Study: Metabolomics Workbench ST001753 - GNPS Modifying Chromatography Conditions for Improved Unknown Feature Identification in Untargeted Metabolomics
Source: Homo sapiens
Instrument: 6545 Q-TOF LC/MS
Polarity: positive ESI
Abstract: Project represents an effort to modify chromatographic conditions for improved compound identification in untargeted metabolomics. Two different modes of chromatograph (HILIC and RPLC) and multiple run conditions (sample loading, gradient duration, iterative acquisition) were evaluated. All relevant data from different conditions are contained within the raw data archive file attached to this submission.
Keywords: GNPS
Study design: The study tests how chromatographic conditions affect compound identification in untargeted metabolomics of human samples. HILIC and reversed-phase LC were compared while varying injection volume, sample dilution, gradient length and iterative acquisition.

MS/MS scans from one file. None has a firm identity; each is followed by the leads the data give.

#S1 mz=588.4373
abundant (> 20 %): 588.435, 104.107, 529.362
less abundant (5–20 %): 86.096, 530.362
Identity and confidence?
Losses from the precursor: C3H9N to 529.362. Likely the lipid LPC O-22:0 (C30H64NO6P, [M+Na]+).

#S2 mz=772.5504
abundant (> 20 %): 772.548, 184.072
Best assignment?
Likely the lipid PC 34:3;O (C42H78NO9P, [M+H]+).

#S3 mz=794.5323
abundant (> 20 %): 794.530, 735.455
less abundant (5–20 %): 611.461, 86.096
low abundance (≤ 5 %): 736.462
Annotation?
Likely the lipid PC 34:3;O (C42H78NO9P, [M+Na]+).

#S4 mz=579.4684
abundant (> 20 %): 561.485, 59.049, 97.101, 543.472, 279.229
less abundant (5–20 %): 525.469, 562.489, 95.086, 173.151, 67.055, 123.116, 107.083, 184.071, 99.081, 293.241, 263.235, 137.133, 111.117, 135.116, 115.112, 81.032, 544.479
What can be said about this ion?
By mass alone: 97.101 C7H13+, 95.086 C7H11+, 59.049 C3H7O+.

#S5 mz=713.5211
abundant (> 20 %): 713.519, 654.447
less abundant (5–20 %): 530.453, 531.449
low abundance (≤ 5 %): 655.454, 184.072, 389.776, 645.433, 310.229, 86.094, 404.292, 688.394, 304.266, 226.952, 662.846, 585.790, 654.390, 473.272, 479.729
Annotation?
Losses from the precursor: C3H9N to 654.447. Ion C37H75N2NaO7P+, likely [M+Na]+ of C37H75N2O7P; structure open. Class: Sphingolipids.

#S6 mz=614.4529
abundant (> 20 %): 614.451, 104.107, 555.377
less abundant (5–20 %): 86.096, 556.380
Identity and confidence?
Losses from the precursor: C3H9N to 555.377. A weak lead: LPC O-24:1, C32H66NO6P, [M+Na]+.

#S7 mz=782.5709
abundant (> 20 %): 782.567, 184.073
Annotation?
Ion C44H81NO8P+, likely [M+H]+ of C44H80NO8P; structure open. Class: Glycerophospholipids.

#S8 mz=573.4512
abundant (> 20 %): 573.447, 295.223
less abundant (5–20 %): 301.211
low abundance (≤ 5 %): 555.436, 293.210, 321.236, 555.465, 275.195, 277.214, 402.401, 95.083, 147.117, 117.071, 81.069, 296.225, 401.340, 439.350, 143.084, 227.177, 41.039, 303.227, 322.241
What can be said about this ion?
By mass alone: 147.117 C11H15+, 81.069 C6H9+, 41.039 C3H5+.
